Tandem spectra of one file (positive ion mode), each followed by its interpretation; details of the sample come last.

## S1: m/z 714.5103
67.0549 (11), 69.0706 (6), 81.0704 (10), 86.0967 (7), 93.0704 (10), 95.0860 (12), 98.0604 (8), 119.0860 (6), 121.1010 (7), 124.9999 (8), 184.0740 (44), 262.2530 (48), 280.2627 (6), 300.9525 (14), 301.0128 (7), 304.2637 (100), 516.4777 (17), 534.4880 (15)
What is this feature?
Tentative formulas, best first: C46H68NO5+ (88% of fragment height). If C46H68NO5+: fragments: 516.4777 C34H62NO2+, 304.2637 C20H34NO+, 262.2530 C18H32N+, 121.1010 C9H13+, 119.0860 C9H11+, 98.0604 C5H8NO+, 95.0860 C7H11+, 93.0704 C7H9+, 86.0967 C5H12N+, 81.0704 C6H9+, 69.0706 C5H9+, 67.0549 C5H7+. The spectrum may be mixed. tR 11.2 min. Energy setting: 40.

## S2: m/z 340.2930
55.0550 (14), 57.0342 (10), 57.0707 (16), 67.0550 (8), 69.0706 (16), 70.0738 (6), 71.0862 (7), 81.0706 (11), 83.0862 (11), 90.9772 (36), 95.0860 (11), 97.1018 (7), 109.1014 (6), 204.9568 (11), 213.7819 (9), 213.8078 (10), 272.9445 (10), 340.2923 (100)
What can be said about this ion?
Small ions: 109.1014 C8H13+, 97.1018 C7H13+, 95.0860 C7H11+, 83.0862 C6H11+, 81.0706 C6H9+, 71.0862 C5H11+, 69.0706 C5H9+, 67.0550 C5H7+, 57.0707 C4H9+, 57.0342 C3H5O+, 55.0550 C4H7+. tR 11.2 min. Energy setting: 40.

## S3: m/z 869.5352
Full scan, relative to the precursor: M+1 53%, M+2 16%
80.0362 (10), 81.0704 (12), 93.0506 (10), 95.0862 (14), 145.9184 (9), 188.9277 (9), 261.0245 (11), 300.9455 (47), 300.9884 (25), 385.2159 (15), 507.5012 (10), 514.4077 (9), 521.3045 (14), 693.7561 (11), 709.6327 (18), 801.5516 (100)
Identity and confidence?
Small ions: 95.0862 C7H11+, 81.0704 C6H9+. tR 11.3 min. Energy setting: 40.

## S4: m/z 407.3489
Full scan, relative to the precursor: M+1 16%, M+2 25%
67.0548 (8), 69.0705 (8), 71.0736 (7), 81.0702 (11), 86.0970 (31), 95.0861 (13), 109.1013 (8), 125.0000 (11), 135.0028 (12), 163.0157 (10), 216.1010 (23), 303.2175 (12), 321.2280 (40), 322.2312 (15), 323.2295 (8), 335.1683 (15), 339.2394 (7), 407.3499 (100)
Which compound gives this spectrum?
Small ions: 109.1013 C8H13+, 95.0861 C7H11+, 86.0970 C5H12N+, 81.0702 C6H9+, 69.0705 C5H9+, 67.0548 C5H7+. tR 11.3 min. Energy setting: 40.

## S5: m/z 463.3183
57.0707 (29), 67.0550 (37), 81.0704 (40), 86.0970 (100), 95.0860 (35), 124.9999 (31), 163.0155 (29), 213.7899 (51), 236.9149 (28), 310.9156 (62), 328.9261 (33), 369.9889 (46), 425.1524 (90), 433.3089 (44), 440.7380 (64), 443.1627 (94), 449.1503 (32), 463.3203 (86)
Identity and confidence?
Mass differences fit CH2O to 433.3089. Small ions: 95.0860 C7H11+, 86.0970 C5H12N+, 81.0704 C6H9+, 67.0550 C5H7+, 57.0707 C4H9+. The spectrum may be mixed. tR 11.5 min. Energy setting: 40.

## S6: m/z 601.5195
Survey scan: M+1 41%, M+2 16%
55.0550 (19, C4H7+), 57.0707 (7, C4H9+), 67.0549 (32, C5H7+), 69.0706 (19, C5H9+), 79.0548 (13, C6H7+), 81.0705 (40, C6H9+), 83.0862 (13, C6H11+), 93.0704 (15, C7H9+), 95.0860 (38, C7H11+), 97.1016 (9, C7H13+), 107.0860 (9, C8H11+), 109.1016 (17, C8H13+), 121.1014 (11, C9H13+), 123.1170 (8, C9H15+), 135.1170 (9, C10H15+), 215.9181 (9), 409.2140 (9), 601.5211 (100, C39H69O4+ (precursor))
What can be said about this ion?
C39H69O4+; most likely C39H70O5 as [M+H-H2O]+. No structure assigned. Class: Glycerolipids. (p = 0.90). tR 11.5 min. Energy setting: 40.

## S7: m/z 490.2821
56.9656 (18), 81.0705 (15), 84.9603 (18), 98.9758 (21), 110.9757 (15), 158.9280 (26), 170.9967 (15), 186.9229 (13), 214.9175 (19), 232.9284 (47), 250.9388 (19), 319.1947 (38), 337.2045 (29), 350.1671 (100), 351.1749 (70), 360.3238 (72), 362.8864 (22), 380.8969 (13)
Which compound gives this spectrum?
Small ions: 81.0705 C6H9+. tR 11.6 min. Energy setting: 40.

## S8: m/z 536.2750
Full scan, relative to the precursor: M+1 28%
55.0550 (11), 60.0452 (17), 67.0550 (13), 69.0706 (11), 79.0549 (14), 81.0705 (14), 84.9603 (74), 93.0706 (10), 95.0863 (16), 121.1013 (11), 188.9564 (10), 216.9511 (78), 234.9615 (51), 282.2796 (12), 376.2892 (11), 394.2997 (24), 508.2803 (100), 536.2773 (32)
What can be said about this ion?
Mass differences fit CO to 508.2803. Small ions: 121.1013 C9H13+, 95.0863 C7H11+, 93.0706 C7H9+, 81.0705 C6H9+, 79.0549 C6H7+, 69.0706 C5H9+, 67.0550 C5H7+, 60.0452 C2H6NO+, 55.0550 C4H7+. tR 11.6 min. Energy setting: 40.

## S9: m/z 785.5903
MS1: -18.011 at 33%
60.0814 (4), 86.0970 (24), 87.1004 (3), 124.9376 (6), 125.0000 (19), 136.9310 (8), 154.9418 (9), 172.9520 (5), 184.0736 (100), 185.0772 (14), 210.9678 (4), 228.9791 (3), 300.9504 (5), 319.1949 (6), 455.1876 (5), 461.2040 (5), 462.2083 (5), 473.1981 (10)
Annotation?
A weak lead: PC 36:3, C44H82NO8P, [M+H]+. The selected precursor is its M+1 isotope peak. (p = 0.69). tR 11.6 min. Energy setting: 40.

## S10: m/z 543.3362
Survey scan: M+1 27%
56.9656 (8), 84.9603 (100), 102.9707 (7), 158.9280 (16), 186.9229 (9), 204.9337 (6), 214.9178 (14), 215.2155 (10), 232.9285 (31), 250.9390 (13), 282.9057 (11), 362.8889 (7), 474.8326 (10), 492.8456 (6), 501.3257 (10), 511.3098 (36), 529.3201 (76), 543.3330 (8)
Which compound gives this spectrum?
Mass differences fit CH4O to 511.3098, C2H2O to 501.3257. tR 11.6 min. Energy setting: 40.

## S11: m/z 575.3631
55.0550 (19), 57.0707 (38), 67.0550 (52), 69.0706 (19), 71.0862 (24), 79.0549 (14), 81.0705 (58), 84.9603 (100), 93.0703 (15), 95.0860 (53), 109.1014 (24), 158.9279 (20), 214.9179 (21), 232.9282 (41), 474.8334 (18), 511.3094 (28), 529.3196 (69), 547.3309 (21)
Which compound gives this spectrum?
Ion formula probably C26H55O13+. This spectrum alone may not be enough to confirm it. The spectrum may be mixed. tR 11.6 min. Energy setting: 40.

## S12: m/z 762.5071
60.0816 (4, C3H10N+), 86.0970 (24, C5H12N+), 87.1002 (5), 125.0000 (20), 184.0734 (100), 185.0771 (26), 186.0780 (12), 457.2326 (14, C21H39NaO7P+)
Which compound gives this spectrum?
Ion formula probably C41H74NNaO8P+. Class: Glycerophospholipids. (p = 0.78) The spectrum may be mixed. tR 11.6 min. Energy setting: 40.

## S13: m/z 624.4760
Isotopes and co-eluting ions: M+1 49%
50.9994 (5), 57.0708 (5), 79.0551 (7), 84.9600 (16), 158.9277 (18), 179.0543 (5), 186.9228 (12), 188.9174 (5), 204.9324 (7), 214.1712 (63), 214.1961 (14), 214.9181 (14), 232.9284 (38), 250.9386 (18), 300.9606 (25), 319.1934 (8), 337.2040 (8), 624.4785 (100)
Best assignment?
Small ions: 79.0551 C6H7+, 57.0708 C4H9+. tR 11.7 min. Energy setting: 40.

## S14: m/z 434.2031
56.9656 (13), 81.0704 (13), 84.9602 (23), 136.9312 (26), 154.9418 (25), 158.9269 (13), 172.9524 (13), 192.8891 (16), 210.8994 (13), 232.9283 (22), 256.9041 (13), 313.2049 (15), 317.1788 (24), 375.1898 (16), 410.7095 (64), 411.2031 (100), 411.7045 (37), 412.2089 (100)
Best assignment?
Small ions: 81.0704 C6H9+. The spectrum may be mixed. tR 11.7 min. Energy setting: 40.

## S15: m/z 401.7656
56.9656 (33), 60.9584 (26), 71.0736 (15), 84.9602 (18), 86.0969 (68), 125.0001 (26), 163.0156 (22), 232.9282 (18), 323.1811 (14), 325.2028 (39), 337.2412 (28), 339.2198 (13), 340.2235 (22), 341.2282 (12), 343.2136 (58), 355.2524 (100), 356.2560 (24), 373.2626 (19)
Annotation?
Small ions: 86.0969 C5H12N+. The spectrum may be mixed. tR 11.8 min. Energy setting: 40.

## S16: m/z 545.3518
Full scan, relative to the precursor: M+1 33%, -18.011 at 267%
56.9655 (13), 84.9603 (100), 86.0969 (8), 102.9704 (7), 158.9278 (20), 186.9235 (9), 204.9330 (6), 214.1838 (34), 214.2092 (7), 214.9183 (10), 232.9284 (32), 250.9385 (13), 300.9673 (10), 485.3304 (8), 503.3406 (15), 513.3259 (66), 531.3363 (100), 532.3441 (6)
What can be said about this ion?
Mass differences fit CH4O to 513.3259. Small ions: 86.0969 C5H12N+. tR 11.8 min. Energy setting: 40.

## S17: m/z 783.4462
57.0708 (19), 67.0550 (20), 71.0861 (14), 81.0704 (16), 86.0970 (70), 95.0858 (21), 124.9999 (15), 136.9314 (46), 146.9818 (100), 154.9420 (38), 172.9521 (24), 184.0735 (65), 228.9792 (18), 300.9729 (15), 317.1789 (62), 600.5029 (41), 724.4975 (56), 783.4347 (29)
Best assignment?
Small ions: 95.0858 C7H11+, 86.0970 C5H12N+, 81.0704 C6H9+, 71.0861 C5H11+, 67.0550 C5H7+. The spectrum may be mixed. tR 11.8 min. Energy setting: 40.

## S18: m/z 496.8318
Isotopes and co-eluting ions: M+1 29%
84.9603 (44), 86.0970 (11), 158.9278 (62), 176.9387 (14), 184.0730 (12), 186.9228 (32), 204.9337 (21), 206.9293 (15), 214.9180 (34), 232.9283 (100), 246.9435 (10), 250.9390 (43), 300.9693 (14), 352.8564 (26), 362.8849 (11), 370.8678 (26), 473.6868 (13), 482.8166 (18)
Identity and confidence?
Reads as inorganic or metal-containing ion. (p = 0.80). tR 11.8 min. Energy setting: 40.

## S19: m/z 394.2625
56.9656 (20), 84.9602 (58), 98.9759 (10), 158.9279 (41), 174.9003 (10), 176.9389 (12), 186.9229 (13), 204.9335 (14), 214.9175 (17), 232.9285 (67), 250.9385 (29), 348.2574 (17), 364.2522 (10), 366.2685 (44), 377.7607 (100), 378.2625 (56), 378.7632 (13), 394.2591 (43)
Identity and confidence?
Mass differences fit CO to 366.2685. The spectrum may be mixed. tR 11.9 min. Energy setting: 40.

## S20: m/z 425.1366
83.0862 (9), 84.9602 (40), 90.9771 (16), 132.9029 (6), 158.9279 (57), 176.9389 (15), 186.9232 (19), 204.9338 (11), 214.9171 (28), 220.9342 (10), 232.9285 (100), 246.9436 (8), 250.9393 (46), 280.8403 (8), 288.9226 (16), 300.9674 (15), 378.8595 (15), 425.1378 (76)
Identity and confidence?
Small ions: 83.0862 C6H11+. The spectrum may be mixed. tR 11.9 min. Energy setting: 40.

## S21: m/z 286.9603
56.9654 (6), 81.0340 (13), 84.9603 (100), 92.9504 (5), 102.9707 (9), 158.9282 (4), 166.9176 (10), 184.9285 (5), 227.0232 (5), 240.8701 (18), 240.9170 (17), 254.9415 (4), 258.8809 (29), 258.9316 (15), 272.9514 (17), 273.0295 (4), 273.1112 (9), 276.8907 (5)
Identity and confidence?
Reads as inorganic or metal-containing ion. (p = 0.80) The spectrum may be mixed. tR 12.0 min. Energy setting: 40.

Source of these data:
Species: Triticum aestivum
Acquired on: Thermo Q Exactive HF-X Orbitrap
Extract: 80% methanol
Material: grain
Method: positive polarity, C18
Strain: Zhengmai 7698
Sample: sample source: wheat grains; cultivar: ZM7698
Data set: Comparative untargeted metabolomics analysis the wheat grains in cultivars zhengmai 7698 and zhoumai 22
